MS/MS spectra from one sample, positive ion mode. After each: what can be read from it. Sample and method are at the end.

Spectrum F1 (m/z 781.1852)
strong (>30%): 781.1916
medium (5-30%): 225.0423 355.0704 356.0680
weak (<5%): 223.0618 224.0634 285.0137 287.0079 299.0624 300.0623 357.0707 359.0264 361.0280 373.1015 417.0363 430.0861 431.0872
Reads as siloxane background ion. Eluted at 10.4 min.

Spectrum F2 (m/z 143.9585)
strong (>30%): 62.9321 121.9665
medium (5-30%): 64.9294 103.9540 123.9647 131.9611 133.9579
Reads as inorganic or metal-containing ion. Eluted at 12.1 min.

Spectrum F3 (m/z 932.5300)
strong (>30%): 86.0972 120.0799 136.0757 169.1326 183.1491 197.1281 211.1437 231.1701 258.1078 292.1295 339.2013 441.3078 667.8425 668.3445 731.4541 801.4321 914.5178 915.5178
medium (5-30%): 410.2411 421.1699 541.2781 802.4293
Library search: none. Formula: undetermined. Losses from the precursor: H2O to 914.5178. Small ions: 136.0757 C8H10NO+, 86.0972 C5H12N+. Eluted at 5.4 min.

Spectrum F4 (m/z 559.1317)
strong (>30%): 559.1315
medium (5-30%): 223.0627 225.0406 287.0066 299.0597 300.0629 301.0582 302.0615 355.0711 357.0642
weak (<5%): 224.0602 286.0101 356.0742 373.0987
Reads as siloxane background ion. This scan alone may not settle the call. Eluted at 8.9 min.

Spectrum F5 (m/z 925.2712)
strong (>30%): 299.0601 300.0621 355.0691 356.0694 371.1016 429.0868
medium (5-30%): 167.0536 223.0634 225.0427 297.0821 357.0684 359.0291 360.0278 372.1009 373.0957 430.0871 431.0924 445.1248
Reads as siloxane background ion. Eluted at 11.4 min.

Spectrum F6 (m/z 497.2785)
strong (>30%): 441.2186 [C24H35NaO4P+ (C4H8 lost)] 497.2797 [C28H43NaO4P+ precursor]
medium (5-30%): 285.1742 303.1876 442.2199
Likely formula C28H43O4P ([M+Na]+, ion C28H43NaO4P+). Class: Organic phosphoric acids and derivatives. Another ion of the same compound would help confirm this. Eluted at 8.2 min.

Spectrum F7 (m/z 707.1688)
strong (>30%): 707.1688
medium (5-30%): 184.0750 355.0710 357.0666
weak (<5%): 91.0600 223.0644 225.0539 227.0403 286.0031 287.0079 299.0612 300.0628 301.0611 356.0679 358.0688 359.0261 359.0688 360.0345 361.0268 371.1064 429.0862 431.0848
Reads as siloxane background ion. This scan alone may not settle the call. Eluted at 10.0 min.

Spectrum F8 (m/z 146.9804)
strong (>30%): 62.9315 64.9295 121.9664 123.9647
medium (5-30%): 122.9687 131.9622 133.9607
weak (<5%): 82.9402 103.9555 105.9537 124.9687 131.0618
Reads as inorganic or metal-containing ion. Eluted at 13.1 min.

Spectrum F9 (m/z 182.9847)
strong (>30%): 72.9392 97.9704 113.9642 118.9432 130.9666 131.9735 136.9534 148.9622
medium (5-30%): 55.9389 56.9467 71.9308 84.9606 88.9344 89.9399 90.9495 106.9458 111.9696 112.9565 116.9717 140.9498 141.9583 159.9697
Reads as inorganic or metal-containing ion. Eluted at 13.3 min.

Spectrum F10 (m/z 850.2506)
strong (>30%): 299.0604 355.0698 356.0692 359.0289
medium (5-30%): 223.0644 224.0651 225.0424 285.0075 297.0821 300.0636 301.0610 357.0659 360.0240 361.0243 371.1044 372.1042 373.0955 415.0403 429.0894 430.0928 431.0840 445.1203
Reads as siloxane background ion. Eluted at 10.9 min.

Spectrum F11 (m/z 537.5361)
strong (>30%): 282.2796 [C18H36NO+]
medium (5-30%): 281.2953 [C18H37N2+] 283.2817 299.3052 [C18H39N2O+] 537.5339 [C34H69N2O2+ precursor]
weak (<5%): 284.2841 300.3080
Tentatively N-[2-(hexadecanoylamino)ethyl]hexadecanamide, CCCCCCCCCCCCCCCC(=O)NCCNC(=O)CCCCCCCCCCCCCCC or a related isomer (C34H68N2O2, [M+H]+). Class: Fatty Acyls. Eluted at 11.9 min.
Possible structures for C34H68N2O2 [M+H]+ (probability): N-[2-(hexadecanoylamino)ethyl]hexadecanamide, CCCCCCCCCCCCCCCC(=O)NCCNC(=O)CCCCCCCCCCCCCCC (0.68) | other (0.32)

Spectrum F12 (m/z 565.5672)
strong (>30%): 282.2792 [C18H36NO+] 310.3103 [C20H40NO+]
medium (5-30%): 281.2944 [C18H37N2+] 283.2831 299.3054 [C18H39N2O+] 300.3072 309.3278 [C20H41N2+] 311.3127 327.3356 [C20H43N2O+] 328.3412 565.5674 [C36H73N2O2+ precursor]
weak (<5%): 216.0000 282.2276
[M+H]+ of C36H72N2O2; probably N-[2-(hexadecanoylamino)ethyl]octadecanamide, CCCCCCCCCCCCCCCCCC(=O)NCCNC(=O)CCCCCCCCCCCCCCC or a near isomer. Class: Fatty Acyls. Eluted at 13.1 min.
Possible structures for C36H72N2O2 [M+H]+ (probability): N-[2-(hexadecanoylamino)ethyl]octadecanamide, CCCCCCCCCCCCCCCCCC(=O)NCCNC(=O)CCCCCCCCCCCCCCC (0.73) | other (0.27)

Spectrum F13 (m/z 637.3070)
strong (>30%): 393.0856 [C15H23O8P2+] 525.1818 [C25H35O8P2+ (C8H16 lost)] 581.2430 [C29H43O8P2+ (C4H8 lost)] 582.2457 637.3074 [C33H51O8P2+ precursor]
medium (5-30%): 147.1172 [C11H15+] 239.0470 [C11H12O4P+] 337.0233 [C11H15O8P2+] 394.0938 469.1161 [C21H27O8P2+ (C12H24 lost)] 526.1834 583.2504
weak (<5%): 295.1100 338.0245 339.0260 470.1144
Best ion formula, uncertain: C33H51O8P2+. Eluted at 8.7 min.
Possible structures for C33H50O8P2 [M+H]+ (probability): CC(C)(C)c1ccc(OP2(=O)OCC3(CO2)COP(=O)(Oc2ccc(C(C)(C)C)cc2C(C)(C)C)OC3)c(C(C)(C)C)c1 (0.47) | other (0.53)

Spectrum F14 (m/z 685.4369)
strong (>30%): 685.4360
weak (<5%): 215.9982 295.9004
Ion formula C42H63NaO4P+; adduct and structure open. Another ion of the same compound would help confirm this. Eluted at 11.7 min.

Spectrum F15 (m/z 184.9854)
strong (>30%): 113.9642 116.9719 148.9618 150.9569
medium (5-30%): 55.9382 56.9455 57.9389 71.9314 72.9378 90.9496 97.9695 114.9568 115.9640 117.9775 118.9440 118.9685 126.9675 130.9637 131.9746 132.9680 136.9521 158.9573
Reads as inorganic or metal-containing ion. Eluted at 13.3 min.

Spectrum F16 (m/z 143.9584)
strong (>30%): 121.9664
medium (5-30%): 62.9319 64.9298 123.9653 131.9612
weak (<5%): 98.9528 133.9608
Reads as inorganic or metal-containing ion. Eluted at 12.5 min.

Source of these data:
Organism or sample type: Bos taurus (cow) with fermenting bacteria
Instrument: maXis
Preparation in this study: Ethanol-water extraction (FoodOmics protocol); C18 reverse-phase UHPLC, Bruker maXis Impact HD, ESI positive, MS and MS/MS; sulfadimethoxine internal standard.
Brand: Oikos
Material: yogurt
Method: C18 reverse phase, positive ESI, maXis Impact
Extract: ethanol-water (19:1)
Study: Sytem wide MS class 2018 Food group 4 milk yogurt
Tags: yogurt, milk, food, GFOP
Repository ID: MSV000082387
